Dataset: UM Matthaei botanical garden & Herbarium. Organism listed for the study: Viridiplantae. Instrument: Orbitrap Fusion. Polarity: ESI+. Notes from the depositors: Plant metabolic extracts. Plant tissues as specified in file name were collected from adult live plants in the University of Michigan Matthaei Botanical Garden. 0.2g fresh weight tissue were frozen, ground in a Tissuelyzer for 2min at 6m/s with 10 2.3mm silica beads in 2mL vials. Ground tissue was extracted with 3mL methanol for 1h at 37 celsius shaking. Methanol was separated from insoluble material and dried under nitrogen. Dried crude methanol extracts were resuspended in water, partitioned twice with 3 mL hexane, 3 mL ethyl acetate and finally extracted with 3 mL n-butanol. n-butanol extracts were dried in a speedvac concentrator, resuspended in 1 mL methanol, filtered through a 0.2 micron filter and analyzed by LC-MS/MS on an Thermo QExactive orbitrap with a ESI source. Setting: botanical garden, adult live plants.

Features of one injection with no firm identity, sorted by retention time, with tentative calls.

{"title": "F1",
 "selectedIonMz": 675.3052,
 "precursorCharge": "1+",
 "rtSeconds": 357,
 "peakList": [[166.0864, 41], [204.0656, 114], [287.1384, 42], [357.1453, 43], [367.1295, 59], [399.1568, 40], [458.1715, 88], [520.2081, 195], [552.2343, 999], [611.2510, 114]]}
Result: Best ion formula, uncertain: C36H43N4O9+. A better scan would help confirm this.
Peak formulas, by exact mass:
166.0864 C9H12NO2+
204.0656 C11H10NO3+
357.1453 C19H21N2O5+
367.1295 C20H19N2O5+
399.1568 C21H23N2O6+
458.1715 C26H24N3O5+
520.2081 C28H30N3O7+
552.2343 C29H34N3O8+
611.2510 C34H35N4O7+ loss of C2H8O2

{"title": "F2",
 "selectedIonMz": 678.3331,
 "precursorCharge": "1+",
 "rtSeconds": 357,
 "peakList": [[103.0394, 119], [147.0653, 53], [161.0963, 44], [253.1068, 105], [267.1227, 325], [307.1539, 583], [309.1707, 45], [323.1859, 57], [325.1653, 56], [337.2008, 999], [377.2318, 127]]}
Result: Best ion formula, uncertain: C31H52NO15+.
Peak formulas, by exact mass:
103.0394 C4H7O3+
147.0653 C6H11O4+
161.0963 C11H13O+
253.1068 C13H17O5+
267.1227 C14H19O5+
307.1539 C17H23O5+
309.1707 C17H25O5+
323.1859 C18H27O5+
325.1653 C17H25O6+
337.2008 C19H29O5+
377.2318 C22H33O5+

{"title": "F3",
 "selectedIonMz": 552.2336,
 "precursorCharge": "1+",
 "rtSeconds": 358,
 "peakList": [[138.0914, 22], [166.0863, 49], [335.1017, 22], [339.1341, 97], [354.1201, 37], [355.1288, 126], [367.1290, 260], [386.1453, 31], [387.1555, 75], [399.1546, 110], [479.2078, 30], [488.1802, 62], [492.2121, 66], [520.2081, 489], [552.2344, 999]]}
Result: C29H34N3O8+; most likely C29H33N3O8 as [M+H]+. No structure assigned. Likely class: Tetrapyrroles and derivatives.
Peak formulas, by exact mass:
138.0914 C8H12NO+
166.0863 C9H12NO2+
339.1341 C19H19N2O4+
355.1288 C19H19N2O5+
367.1290 C20H19N2O5+
387.1555 C20H23N2O6+
399.1546 C21H23N2O6+
479.2078 C28H31O7+ loss of CH3N3O
492.2121 C27H30N3O6+ loss of C2H4O2
520.2081 C28H30N3O7+ loss of CH4O
552.2344 C29H34N3O8+ (precursor)

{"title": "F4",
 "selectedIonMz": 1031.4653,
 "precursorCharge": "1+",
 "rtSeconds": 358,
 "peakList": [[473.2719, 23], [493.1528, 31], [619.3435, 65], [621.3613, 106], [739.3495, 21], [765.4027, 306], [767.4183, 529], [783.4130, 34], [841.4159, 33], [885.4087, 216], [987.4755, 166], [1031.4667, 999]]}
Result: [M+Na]+ of C47H76O23; probably Nicotianoside IV, C=CC(C)(CCC=C(C)CCC=C(C)CCC=C(C)COC1OC(CO)C(OC2OC(C)C(O)C(O)C2O)C(O)C1O)OC1OC(COC(=O)CC(=O)O)C(OC2OC(C)C(O)C(O)C2O)C(O)C1O or a near isomer.
Peak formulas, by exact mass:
473.2719 C22H42NaO9+
493.1528 C18H30NaO14+
621.3613 C32H54NaO10+
765.4027 C38H62NaO14+
767.4183 C38H64NaO14+
783.4130 C38H64NaO15+
885.4087 C41H66NaO19+
987.4755 C46H76NaO21+ loss of CO2
1031.4667 C47H76NaO23+ (precursor)
Candidates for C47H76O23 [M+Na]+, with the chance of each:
C=CC(C)(CCC=C(C)CCC=C(C)CCC=C(C)COC1OC(COC(=O)CC(=O)O)C(OC2OC(C)C(O)C(O)C2O)C(O)C1O)OC1OC(CO)C(OC2OC(C)C(O)C(O)C2O)C(O)C1O 0.30
Nicotianoside IV, C=CC(C)(CCC=C(C)CCC=C(C)CCC=C(C)COC1OC(CO)C(OC2OC(C)C(O)C(O)C2O)C(O)C1O)OC1OC(COC(=O)CC(=O)O)C(OC2OC(C)C(O)C(O)C2O)C(O)C1O 0.21
other 0.49

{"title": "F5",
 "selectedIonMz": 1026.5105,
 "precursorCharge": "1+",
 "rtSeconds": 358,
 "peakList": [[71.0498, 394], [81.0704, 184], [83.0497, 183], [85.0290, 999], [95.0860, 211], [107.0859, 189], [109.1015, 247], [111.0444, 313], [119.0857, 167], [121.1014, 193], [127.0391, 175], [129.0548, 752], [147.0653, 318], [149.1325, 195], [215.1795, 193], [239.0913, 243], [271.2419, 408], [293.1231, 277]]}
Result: Tentatively C=CC(C)(CCC=C(C)CCC=C(C)CCC=C(C)COC1OC(COC(=O)CC(=O)O)C(OC2OC(C)C(O)C(O)C2O)C(O)C1O)OC1OC(CO)C(OC2OC(C)C(O)C(O)C2O)C(O)C1O or a related isomer (C47H76O23, [M+NH4]+). Likely class: Prenol lipids.
Peak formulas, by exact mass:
71.0498 C4H7O+
81.0704 C6H9+
83.0497 C5H7O+
85.0290 C4H5O2+
95.0860 C7H11+
107.0859 C8H11+
109.1015 C8H13+
111.0444 C6H7O2+
119.0857 C9H11+
121.1014 C9H13+
127.0391 C6H7O3+
129.0548 C6H9O3+
147.0653 C6H11O4+
149.1325 C11H17+
215.1795 C16H23+
239.0913 C12H15O5+
271.2419 C20H31+
293.1231 C12H21O8+
Candidates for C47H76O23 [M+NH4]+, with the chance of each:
C=CC(C)(CCC=C(C)CCC=C(C)CCC=C(C)COC1OC(COC(=O)CC(=O)O)C(OC2OC(C)C(O)C(O)C2O)C(O)C1O)OC1OC(CO)C(OC2OC(C)C(O)C(O)C2O)C(O)C1O 0.40
Nicotianoside IV, C=CC(C)(CCC=C(C)CCC=C(C)CCC=C(C)COC1OC(CO)C(OC2OC(C)C(O)C(O)C2O)C(O)C1O)OC1OC(COC(=O)CC(=O)O)C(OC2OC(C)C(O)C(O)C2O)C(O)C1O 0.14
other 0.46

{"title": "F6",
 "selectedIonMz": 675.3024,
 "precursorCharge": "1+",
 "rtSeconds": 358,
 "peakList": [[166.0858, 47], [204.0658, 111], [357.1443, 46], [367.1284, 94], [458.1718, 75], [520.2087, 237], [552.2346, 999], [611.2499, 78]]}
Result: C36H43N4O9+; most likely C36H42N4O9 as [M+H]+. No structure assigned. A better scan would help confirm this.
Peak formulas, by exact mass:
166.0858 C9H12NO2+
204.0658 C11H10NO3+
357.1443 C19H21N2O5+
367.1284 C20H19N2O5+
458.1718 C26H24N3O5+
520.2087 C28H30N3O7+
552.2346 C29H34N3O8+
611.2499 C34H35N4O7+ loss of C2H8O2

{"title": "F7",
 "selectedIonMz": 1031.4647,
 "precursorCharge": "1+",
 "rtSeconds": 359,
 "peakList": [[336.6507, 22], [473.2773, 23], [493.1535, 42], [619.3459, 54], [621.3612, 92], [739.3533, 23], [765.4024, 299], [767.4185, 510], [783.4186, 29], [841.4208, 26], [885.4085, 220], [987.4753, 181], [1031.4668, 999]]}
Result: [M+Na]+ of C47H76O23; probably Nicotianoside IV, C=CC(C)(CCC=C(C)CCC=C(C)CCC=C(C)COC1OC(CO)C(OC2OC(C)C(O)C(O)C2O)C(O)C1O)OC1OC(COC(=O)CC(=O)O)C(OC2OC(C)C(O)C(O)C2O)C(O)C1O or a near isomer.
Peak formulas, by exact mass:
493.1535 C18H30NaO14+
619.3459 C32H52NaO10+
621.3612 C32H54NaO10+
765.4024 C38H62NaO14+
767.4185 C38H64NaO14+
783.4186 C40H63O15+
885.4085 C41H66NaO19+
987.4753 C46H76NaO21+ loss of CO2
1031.4668 C47H76NaO23+ (precursor)
Candidates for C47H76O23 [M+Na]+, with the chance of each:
C=CC(C)(CCC=C(C)CCC=C(C)CCC=C(C)COC1OC(COC(=O)CC(=O)O)C(OC2OC(C)C(O)C(O)C2O)C(O)C1O)OC1OC(CO)C(OC2OC(C)C(O)C(O)C2O)C(O)C1O 0.30
Nicotianoside IV, C=CC(C)(CCC=C(C)CCC=C(C)CCC=C(C)COC1OC(CO)C(OC2OC(C)C(O)C(O)C2O)C(O)C1O)OC1OC(COC(=O)CC(=O)O)C(OC2OC(C)C(O)C(O)C2O)C(O)C1O 0.21
other 0.49

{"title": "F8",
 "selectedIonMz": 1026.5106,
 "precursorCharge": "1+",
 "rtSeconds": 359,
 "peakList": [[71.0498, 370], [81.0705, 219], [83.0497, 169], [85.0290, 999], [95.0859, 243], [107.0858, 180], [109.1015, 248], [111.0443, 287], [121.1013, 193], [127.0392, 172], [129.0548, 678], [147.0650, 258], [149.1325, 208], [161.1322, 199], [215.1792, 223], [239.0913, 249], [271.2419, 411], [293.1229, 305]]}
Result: Tentatively C=CC(C)(CCC=C(C)CCC=C(C)CCC=C(C)COC1OC(COC(=O)CC(=O)O)C(OC2OC(C)C(O)C(O)C2O)C(O)C1O)OC1OC(CO)C(OC2OC(C)C(O)C(O)C2O)C(O)C1O or a related isomer (C47H76O23, [M+NH4]+). Likely class: Prenol lipids.
Peak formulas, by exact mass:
71.0498 C4H7O+
81.0705 C6H9+
83.0497 C5H7O+
85.0290 C4H5O2+
95.0859 C7H11+
107.0858 C8H11+
109.1015 C8H13+
111.0443 C6H7O2+
121.1013 C9H13+
127.0392 C6H7O3+
129.0548 C6H9O3+
147.0650 C6H11O4+
149.1325 C11H17+
161.1322 C12H17+
215.1792 C16H23+
239.0913 C12H15O5+
271.2419 C20H31+
293.1229 C12H21O8+
Candidates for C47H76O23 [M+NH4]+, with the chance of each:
C=CC(C)(CCC=C(C)CCC=C(C)CCC=C(C)COC1OC(COC(=O)CC(=O)O)C(OC2OC(C)C(O)C(O)C2O)C(O)C1O)OC1OC(CO)C(OC2OC(C)C(O)C(O)C2O)C(O)C1O 0.40
Nicotianoside IV, C=CC(C)(CCC=C(C)CCC=C(C)CCC=C(C)COC1OC(CO)C(OC2OC(C)C(O)C(O)C2O)C(O)C1O)OC1OC(COC(=O)CC(=O)O)C(OC2OC(C)C(O)C(O)C2O)C(O)C1O 0.14
other 0.46

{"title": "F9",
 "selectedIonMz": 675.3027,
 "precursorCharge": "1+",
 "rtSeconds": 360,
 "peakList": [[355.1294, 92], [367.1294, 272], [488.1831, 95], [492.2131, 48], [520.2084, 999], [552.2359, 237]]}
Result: C36H43N4O9+; most likely C36H42N4O9 as [M+H]+. No structure assigned. Likely class: Tetrapyrroles and derivatives.
Peak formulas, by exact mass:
355.1294 C19H19N2O5+
367.1294 C20H19N2O5+
488.1831 C27H26N3O6+
492.2131 C27H30N3O6+
520.2084 C28H30N3O7+
552.2359 C29H34N3O8+

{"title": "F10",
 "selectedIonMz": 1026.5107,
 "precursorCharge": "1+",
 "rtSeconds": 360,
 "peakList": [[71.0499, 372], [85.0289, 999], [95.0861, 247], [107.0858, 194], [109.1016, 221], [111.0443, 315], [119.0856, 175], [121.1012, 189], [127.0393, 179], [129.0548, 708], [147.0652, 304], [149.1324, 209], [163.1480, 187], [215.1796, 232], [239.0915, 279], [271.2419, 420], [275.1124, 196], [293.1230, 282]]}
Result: Tentatively C=CC(C)(CCC=C(C)CCC=C(C)CCC=C(C)COC1OC(COC(=O)CC(=O)O)C(OC2OC(C)C(O)C(O)C2O)C(O)C1O)OC1OC(CO)C(OC2OC(C)C(O)C(O)C2O)C(O)C1O or a related isomer (C47H76O23, [M+NH4]+). Likely class: Prenol lipids.
Peak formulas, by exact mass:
71.0499 C4H7O+
85.0289 C4H5O2+
95.0861 C7H11+
107.0858 C8H11+
109.1016 C8H13+
111.0443 C6H7O2+
119.0856 C9H11+
121.1012 C9H13+
127.0393 C6H7O3+
129.0548 C6H9O3+
147.0652 C6H11O4+
149.1324 C11H17+
163.1480 C12H19+
215.1796 C16H23+
239.0915 C12H15O5+
271.2419 C20H31+
275.1124 C12H19O7+
293.1230 C12H21O8+
Candidates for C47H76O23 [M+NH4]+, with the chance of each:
C=CC(C)(CCC=C(C)CCC=C(C)CCC=C(C)COC1OC(COC(=O)CC(=O)O)C(OC2OC(C)C(O)C(O)C2O)C(O)C1O)OC1OC(CO)C(OC2OC(C)C(O)C(O)C2O)C(O)C1O 0.40
Nicotianoside IV, C=CC(C)(CCC=C(C)CCC=C(C)CCC=C(C)COC1OC(CO)C(OC2OC(C)C(O)C(O)C2O)C(O)C1O)OC1OC(COC(=O)CC(=O)O)C(OC2OC(C)C(O)C(O)C2O)C(O)C1O 0.14
other 0.46

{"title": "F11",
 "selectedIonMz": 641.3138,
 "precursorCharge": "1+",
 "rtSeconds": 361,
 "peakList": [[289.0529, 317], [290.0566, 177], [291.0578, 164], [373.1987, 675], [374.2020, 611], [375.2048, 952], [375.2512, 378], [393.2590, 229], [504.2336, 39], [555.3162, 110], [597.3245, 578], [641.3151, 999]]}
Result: Best ion formula, uncertain: C30H50NaO13+. A better scan would help confirm this.

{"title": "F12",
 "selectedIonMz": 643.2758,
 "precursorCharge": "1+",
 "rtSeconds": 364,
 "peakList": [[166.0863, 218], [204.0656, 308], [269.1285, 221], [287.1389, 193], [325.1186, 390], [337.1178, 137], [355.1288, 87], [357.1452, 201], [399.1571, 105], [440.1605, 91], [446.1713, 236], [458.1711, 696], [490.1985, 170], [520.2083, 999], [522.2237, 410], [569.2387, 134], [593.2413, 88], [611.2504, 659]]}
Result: [M+H]+ of C35H38N4O8; probably Ep-PxB-6, C=CC1=C(C)C(=Cc2[nH]c(C3c4[nH]c(Cc5[nH]c(C=O)c(C)c5CCO)c(C)c4C(=O)C3C(=O)OC)c(CCC(=O)O)c2C)NC1=O or a near isomer. Likely class: Tetrapyrroles and derivatives.
Peak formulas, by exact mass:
166.0863 C9H12NO2+
204.0656 C11H10NO3+
269.1285 C16H17N2O2+
287.1389 C16H19N2O3+
325.1186 C18H17N2O4+
337.1178 C19H17N2O4+
355.1288 C19H19N2O5+
357.1452 C19H21N2O5+
399.1571 C24H21N3O3+•
440.1605 C26H22N3O4+
446.1713 C25H24N3O5+
458.1711 C26H24N3O5+
490.1985 C27H28N3O6+
520.2083 C28H30N3O7+
522.2237 C28H32N3O7+
569.2387 C32H33N4O6+ loss of C3H6O2
593.2413 C34H33N4O6+ loss of CH6O2
611.2504 C34H35N4O7+ loss of CH4O
Candidates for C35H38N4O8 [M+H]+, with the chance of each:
Ep-PxB-6, C=CC1=C(C)C(=Cc2[nH]c(C3c4[nH]c(Cc5[nH]c(C=O)c(C)c5CCO)c(C)c4C(=O)C3C(=O)OC)c(CCC(=O)O)c2C)NC1=O 0.33
other 0.67

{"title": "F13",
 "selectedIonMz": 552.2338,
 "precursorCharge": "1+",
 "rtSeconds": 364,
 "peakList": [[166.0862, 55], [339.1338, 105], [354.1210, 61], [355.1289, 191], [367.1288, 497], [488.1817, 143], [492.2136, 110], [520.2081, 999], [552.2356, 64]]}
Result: C29H34N3O8+; most likely C29H33N3O8 as [M+H]+. No structure assigned. Likely class: Tetrapyrroles and derivatives.
Peak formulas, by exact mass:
166.0862 C9H12NO2+
339.1338 C19H19N2O4+
355.1289 C19H19N2O5+
367.1288 C20H19N2O5+
488.1817 C27H26N3O6+ loss of C2H8O2
492.2136 C27H30N3O6+ loss of C2H4O2
520.2081 C28H30N3O7+ loss of CH4O
552.2356 C29H34N3O8+ (precursor)

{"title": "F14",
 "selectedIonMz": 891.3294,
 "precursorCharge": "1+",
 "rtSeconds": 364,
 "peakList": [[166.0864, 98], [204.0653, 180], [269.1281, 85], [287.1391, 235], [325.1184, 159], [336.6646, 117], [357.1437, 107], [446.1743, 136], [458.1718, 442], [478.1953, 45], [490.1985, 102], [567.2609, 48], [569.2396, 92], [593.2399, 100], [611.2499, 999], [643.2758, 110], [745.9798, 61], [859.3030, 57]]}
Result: [M+H]+ of C44H50N4O16; probably Ep-PxB-4, C=CC1=C(C)C(=Cc2[nH]c(C3c4[nH]c(Cc5[nH]c(C=O)c(C)c5CCOC5OC(COC(=O)CC(=O)O)C(O)C(O)C5O)c(C)c4C(=O)C3C(=O)OC)c(CCC(=O)O)c2C)NC1=O or a near isomer. Likely class: Tetrapyrroles and derivatives.
Peak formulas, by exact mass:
166.0864 C9H12NO2+
204.0653 C11H10NO3+
269.1281 C16H17N2O2+
287.1391 C16H19N2O3+
325.1184 C18H17N2O4+
458.1718 C26H24N3O5+
490.1985 C27H28N3O6+
859.3030 C43H47N4O15+ loss of CH4O
Candidates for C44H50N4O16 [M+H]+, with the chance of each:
Ep-PxB-4, C=CC1=C(C)C(=Cc2[nH]c(C3c4[nH]c(Cc5[nH]c(C=O)c(C)c5CCOC5OC(COC(=O)CC(=O)O)C(O)C(O)C5O)c(C)c4C(=O)C3C(=O)OC)c(CCC(=O)O)c2C)NC1=O 0.79
other 0.21

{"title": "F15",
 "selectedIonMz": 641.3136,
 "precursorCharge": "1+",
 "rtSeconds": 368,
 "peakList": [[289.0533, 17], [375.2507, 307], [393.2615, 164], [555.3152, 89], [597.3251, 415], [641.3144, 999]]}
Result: C30H50NaO13+; most likely C30H50O13 as [M+Na]+. No structure assigned.
Peak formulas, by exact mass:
289.0533 C9H14NaO9+
375.2507 C21H36NaO4+
393.2615 C21H38NaO5+
555.3152 C27H48NaO10+ loss of C3H2O3
597.3251 C29H50NaO11+ loss of CO2
641.3144 C30H50NaO13+ (precursor)
